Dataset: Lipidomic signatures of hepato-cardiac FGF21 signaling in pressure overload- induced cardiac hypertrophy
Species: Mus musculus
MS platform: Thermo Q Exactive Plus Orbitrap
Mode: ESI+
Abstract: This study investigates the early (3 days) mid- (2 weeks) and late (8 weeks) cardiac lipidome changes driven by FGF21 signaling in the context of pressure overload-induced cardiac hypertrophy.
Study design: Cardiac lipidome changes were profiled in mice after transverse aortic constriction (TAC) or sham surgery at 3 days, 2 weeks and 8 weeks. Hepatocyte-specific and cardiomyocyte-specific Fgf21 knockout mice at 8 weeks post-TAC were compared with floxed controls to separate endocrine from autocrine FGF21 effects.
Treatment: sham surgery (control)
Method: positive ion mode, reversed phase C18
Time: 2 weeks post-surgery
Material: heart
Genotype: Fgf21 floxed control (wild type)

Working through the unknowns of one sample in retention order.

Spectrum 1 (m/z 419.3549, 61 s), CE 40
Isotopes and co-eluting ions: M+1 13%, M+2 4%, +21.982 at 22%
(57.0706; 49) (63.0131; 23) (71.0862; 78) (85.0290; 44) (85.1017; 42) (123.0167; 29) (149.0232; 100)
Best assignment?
Fragments with one fitting formula: 85.1017 C6H13+, 85.0290 C4H5O2+, 71.0862 C5H11+, 57.0706 C4H9+. Ranked ion formulas (unconfirmed): C24H51O3S+, score 0.23.

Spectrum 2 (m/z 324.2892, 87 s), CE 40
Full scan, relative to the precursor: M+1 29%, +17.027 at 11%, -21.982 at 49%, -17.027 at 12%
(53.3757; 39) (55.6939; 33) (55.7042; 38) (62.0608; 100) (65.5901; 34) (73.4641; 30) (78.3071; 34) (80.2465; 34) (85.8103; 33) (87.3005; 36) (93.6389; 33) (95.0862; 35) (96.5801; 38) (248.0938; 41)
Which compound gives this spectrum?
Probably NAE 18:2, C20H37NO2, as [M+H]+. Some main peaks are unassigned, so the spectrum may be mixed.

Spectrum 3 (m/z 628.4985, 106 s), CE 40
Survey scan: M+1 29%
(57.0707; 9)[C4H9+] (58.0661; 4) (60.0815; 8) (71.0862; 7)[C5H11+] (85.1017; 4) (86.0970; 5) (89.0601; 27)[C4H9O2+] (104.1073; 100) (105.1106; 15) (133.0861; 14)[C6H13O3+] (177.1122; 6)[C8H17O4+] (285.2773; 3) (526.2642; 5) (582.2902; 11)
What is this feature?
Tentative composition C32H70NO10+.
